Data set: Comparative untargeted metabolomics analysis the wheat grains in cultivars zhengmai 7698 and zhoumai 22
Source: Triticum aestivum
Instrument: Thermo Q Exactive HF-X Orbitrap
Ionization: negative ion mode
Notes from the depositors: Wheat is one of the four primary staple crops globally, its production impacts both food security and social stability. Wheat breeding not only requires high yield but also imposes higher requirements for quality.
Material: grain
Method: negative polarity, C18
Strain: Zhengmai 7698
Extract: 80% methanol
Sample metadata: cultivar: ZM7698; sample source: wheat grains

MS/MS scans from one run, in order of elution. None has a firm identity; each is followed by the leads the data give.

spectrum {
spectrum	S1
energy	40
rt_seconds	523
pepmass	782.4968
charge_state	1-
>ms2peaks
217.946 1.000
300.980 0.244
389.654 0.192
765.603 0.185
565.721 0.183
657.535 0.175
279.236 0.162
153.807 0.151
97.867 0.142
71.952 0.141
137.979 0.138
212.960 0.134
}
Best ion formula, uncertain: C42H73NO10P-. This scan alone may not settle the call.

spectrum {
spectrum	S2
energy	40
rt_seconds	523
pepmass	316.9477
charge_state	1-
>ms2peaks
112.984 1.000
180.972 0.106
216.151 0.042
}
Probably not a sample metabolite as such: salt cluster ion, C5HO6F6Na2-. (p = 0.95)

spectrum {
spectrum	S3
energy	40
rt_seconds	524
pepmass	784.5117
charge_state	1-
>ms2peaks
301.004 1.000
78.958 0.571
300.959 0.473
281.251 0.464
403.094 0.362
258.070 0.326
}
Best ion formula, uncertain: C42H75NO10P-. This scan alone may not settle the call.

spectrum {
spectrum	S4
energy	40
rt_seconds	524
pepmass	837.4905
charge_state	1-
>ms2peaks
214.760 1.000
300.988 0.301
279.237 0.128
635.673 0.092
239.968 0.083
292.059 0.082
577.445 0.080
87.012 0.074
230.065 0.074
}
Best ion formula, uncertain: C43H75NaO12P-. This ion alone may not settle the call. Some main peaks are unassigned, so the spectrum may be mixed.

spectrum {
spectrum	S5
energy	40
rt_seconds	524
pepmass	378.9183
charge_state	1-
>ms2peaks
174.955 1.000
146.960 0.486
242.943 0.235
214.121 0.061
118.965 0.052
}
Reads as inorganic or metal-containing ion. (p = 0.80)

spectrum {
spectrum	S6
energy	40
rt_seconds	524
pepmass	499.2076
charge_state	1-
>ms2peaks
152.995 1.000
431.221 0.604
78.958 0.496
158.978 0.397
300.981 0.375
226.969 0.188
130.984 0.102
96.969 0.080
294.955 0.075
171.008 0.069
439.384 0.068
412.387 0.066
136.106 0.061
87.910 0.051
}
Best ion formula, uncertain: C22H37NaO9P-. This ion alone may not settle the call.

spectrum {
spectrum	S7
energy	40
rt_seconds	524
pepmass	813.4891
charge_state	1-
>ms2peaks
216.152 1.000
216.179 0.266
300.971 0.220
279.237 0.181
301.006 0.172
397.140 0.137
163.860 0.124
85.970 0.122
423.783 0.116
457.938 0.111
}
Best ion formula, uncertain: C43H74O12P-. This ion alone may not settle the call. The spectrum may be mixed.

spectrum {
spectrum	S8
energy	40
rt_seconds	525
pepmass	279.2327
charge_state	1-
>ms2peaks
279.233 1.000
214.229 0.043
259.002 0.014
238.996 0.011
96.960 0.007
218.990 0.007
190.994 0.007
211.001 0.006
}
Best ion formula, uncertain: C18H31O2-. This scan alone may not settle the call.
